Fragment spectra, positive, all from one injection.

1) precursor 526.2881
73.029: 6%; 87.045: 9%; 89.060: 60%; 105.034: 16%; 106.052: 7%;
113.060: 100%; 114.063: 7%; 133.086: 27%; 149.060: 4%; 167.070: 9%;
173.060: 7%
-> By mass alone: 89.060 C4H9O2+, 87.045 C4H7O2+, 73.029 C3H5O2+. Possible markers: 89.060 (polyethylene glycol unit). RT = 805 s

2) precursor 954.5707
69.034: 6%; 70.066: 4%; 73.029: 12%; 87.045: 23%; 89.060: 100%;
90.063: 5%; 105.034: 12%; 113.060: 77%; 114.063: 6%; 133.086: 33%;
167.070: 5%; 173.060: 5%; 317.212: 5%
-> By mass alone: 89.060 C4H9O2+, 87.045 C4H7O2+, 73.029 C3H5O2+. Possible markers: 89.060 (polyethylene glycol unit). RT = 805 s

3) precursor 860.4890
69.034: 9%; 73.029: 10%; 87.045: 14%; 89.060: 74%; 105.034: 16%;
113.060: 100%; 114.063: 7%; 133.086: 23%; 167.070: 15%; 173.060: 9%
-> By mass alone: 89.060 C4H9O2+, 87.045 C4H7O2+, 73.029 C3H5O2+. Possible markers: 89.060 (polyethylene glycol unit). RT = 806 s

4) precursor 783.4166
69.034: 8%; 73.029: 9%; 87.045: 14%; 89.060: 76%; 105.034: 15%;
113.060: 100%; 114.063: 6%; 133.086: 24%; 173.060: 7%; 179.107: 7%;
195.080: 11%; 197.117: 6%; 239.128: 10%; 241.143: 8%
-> By mass alone: 89.060 C4H9O2+, 87.045 C4H7O2+, 73.029 C3H5O2+. Possible markers: 89.060 (polyethylene glycol unit). RT = 806 s

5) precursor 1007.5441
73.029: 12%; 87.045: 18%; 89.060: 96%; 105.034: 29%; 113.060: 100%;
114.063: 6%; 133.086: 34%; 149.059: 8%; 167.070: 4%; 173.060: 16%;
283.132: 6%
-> By mass alone: 89.060 C4H9O2+, 87.045 C4H7O2+, 73.029 C3H5O2+. Possible markers: 89.060 (polyethylene glycol unit). RT = 807 s

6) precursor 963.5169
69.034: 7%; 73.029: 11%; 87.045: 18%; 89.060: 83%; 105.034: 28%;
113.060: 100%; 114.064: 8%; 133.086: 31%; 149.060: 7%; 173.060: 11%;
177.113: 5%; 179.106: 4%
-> By mass alone: 89.060 C4H9O2+, 87.045 C4H7O2+, 73.029 C3H5O2+. Possible markers: 89.060 (polyethylene glycol unit). RT = 807 s

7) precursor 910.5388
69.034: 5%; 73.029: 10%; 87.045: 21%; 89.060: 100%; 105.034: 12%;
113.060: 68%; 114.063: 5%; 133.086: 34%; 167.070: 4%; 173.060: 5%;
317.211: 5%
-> By mass alone: 89.060 C4H9O2+, 87.045 C4H7O2+, 73.029 C3H5O2+. Possible markers: 89.060 (polyethylene glycol unit). RT = 808 s

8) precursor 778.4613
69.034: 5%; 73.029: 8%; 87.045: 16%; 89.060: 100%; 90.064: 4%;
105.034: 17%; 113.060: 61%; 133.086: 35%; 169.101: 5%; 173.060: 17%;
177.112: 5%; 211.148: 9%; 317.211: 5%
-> By mass alone: 89.060 C4H9O2+, 87.045 C4H7O2+, 73.029 C3H5O2+. Possible markers: 89.060 (polyethylene glycol unit). RT = 810 s

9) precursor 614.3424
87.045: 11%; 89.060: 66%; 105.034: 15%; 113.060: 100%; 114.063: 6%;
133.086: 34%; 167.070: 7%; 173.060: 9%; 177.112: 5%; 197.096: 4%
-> By mass alone: 89.060 C4H9O2+, 87.045 C4H7O2+. Possible markers: 89.060 (polyethylene glycol unit). Formula candidates: C27H52NO14+, score 0.09. RT = 810 s

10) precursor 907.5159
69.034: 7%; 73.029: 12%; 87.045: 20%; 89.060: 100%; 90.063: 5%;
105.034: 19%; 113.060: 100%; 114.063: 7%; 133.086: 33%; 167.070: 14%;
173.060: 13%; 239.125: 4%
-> By mass alone: 89.060 C4H9O2+, 87.045 C4H7O2+, 73.029 C3H5O2+. Possible markers: 89.060 (polyethylene glycol unit). RT = 810 s

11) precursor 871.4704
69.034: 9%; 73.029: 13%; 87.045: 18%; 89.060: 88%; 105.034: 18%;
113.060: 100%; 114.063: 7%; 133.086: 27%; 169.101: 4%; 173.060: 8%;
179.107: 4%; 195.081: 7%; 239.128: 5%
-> By mass alone: 89.060 C4H9O2+, 87.045 C4H7O2+, 73.029 C3H5O2+. Possible markers: 89.060 (polyethylene glycol unit). RT = 810 s

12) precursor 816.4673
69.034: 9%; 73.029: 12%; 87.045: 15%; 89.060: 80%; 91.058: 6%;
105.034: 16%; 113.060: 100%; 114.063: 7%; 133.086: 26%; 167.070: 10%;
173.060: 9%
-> By mass alone: 89.060 C4H9O2+, 87.045 C4H7O2+, 73.029 C3H5O2+. Possible markers: 89.060 (polyethylene glycol unit). RT = 811 s

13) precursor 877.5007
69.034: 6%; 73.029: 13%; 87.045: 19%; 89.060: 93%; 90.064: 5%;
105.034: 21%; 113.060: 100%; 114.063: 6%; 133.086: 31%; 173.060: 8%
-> By mass alone: 89.060 C4H9O2+, 87.045 C4H7O2+, 73.029 C3H5O2+. Possible markers: 89.060 (polyethylene glycol unit). RT = 811 s

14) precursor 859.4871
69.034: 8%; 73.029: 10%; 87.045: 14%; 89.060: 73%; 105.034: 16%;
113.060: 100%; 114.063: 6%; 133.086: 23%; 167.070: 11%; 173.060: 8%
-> By mass alone: 89.060 C4H9O2+, 87.045 C4H7O2+, 73.029 C3H5O2+. Possible markers: 89.060 (polyethylene glycol unit). RT = 812 s

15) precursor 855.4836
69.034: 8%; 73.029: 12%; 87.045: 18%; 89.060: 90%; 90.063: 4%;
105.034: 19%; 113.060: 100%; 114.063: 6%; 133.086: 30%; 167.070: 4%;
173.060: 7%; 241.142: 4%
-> By mass alone: 89.060 C4H9O2+, 87.045 C4H7O2+, 73.029 C3H5O2+. Possible markers: 89.060 (polyethylene glycol unit). RT = 812 s

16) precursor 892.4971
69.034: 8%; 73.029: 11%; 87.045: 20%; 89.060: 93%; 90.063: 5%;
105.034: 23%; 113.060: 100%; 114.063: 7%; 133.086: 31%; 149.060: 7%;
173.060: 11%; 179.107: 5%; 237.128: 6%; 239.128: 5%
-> By mass alone: 89.060 C4H9O2+, 87.045 C4H7O2+, 73.029 C3H5O2+. Possible markers: 89.060 (polyethylene glycol unit). RT = 813 s

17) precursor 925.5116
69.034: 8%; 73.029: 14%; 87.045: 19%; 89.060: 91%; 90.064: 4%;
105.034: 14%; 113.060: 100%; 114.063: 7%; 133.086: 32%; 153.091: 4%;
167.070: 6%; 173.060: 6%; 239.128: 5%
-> By mass alone: 89.060 C4H9O2+, 87.045 C4H7O2+, 73.029 C3H5O2+. Possible markers: 89.060 (polyethylene glycol unit). RT = 813 s

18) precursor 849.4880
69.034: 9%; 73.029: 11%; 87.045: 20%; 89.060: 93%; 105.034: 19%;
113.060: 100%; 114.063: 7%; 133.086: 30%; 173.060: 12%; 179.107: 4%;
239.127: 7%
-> By mass alone: 89.060 C4H9O2+, 87.045 C4H7O2+, 73.029 C3H5O2+. Possible markers: 89.060 (polyethylene glycol unit). RT = 814 s

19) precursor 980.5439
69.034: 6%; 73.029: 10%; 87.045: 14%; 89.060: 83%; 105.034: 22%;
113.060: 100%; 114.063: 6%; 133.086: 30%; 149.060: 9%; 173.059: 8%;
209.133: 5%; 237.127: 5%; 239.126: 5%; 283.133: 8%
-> By mass alone: 89.060 C4H9O2+, 87.045 C4H7O2+, 73.029 C3H5O2+. Possible markers: 89.060 (polyethylene glycol unit). RT = 816 s

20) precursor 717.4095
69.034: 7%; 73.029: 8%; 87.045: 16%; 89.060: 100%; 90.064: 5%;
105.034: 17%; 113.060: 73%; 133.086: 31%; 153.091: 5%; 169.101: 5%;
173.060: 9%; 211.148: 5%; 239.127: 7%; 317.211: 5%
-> By mass alone: 89.060 C4H9O2+, 87.045 C4H7O2+, 73.029 C3H5O2+. Possible markers: 89.060 (polyethylene glycol unit). RT = 816 s

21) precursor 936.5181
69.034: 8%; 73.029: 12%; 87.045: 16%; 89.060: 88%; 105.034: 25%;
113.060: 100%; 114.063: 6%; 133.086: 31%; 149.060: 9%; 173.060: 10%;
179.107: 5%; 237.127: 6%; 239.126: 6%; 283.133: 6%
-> By mass alone: 89.060 C4H9O2+, 87.045 C4H7O2+, 73.029 C3H5O2+. Possible markers: 89.060 (polyethylene glycol unit). RT = 816 s

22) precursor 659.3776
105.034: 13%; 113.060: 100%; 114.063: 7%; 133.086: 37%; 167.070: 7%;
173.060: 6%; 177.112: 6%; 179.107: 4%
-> Formula candidates: C37H55O10+, score 0.25. RT = 817 s

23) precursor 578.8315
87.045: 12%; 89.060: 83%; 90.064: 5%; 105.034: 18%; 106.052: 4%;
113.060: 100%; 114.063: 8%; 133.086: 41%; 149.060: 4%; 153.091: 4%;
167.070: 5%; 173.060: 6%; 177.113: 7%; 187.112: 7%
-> By mass alone: 89.060 C4H9O2+, 87.045 C4H7O2+. Possible markers: 89.060 (polyethylene glycol unit). RT = 817 s

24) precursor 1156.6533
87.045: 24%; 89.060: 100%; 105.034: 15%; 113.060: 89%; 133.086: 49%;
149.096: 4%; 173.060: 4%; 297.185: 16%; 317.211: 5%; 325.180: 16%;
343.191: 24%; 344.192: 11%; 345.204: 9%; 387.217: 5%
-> By mass alone: 89.060 C4H9O2+, 87.045 C4H7O2+. Possible markers: 89.060 (polyethylene glycol unit). RT = 818 s

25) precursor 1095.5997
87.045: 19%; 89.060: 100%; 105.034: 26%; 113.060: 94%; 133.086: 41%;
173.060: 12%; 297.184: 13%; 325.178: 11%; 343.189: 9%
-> By mass alone: 89.060 C4H9O2+, 87.045 C4H7O2+. Possible markers: 89.060 (polyethylene glycol unit). RT = 819 s

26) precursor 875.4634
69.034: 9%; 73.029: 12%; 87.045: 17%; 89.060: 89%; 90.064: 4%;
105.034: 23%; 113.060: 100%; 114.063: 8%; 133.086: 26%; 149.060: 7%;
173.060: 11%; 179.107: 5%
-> By mass alone: 89.060 C4H9O2+, 87.045 C4H7O2+, 73.029 C3H5O2+. Possible markers: 89.060 (polyethylene glycol unit). RT = 819 s

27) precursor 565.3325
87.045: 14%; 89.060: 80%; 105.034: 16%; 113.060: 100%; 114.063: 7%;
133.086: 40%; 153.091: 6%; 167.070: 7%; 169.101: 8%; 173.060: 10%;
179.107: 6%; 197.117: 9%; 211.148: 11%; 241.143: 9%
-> By mass alone: 89.060 C4H9O2+, 87.045 C4H7O2+. Possible markers: 89.060 (polyethylene glycol unit). RT = 821 s

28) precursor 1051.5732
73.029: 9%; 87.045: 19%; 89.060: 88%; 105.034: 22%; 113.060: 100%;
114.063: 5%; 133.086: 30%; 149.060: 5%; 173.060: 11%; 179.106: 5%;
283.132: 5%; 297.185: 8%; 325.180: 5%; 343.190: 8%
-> By mass alone: 89.060 C4H9O2+, 87.045 C4H7O2+, 73.029 C3H5O2+. Possible markers: 89.060 (polyethylene glycol unit). RT = 821 s

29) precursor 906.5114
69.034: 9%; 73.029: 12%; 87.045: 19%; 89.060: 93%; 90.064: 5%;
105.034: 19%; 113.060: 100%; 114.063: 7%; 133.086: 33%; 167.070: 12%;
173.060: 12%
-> By mass alone: 89.060 C4H9O2+, 87.045 C4H7O2+, 73.029 C3H5O2+. Possible markers: 89.060 (polyethylene glycol unit). RT = 822 s

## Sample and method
Organism: Theonella swinhoei
Instrument: Q Exactive
Strain: yellow chemotype
Data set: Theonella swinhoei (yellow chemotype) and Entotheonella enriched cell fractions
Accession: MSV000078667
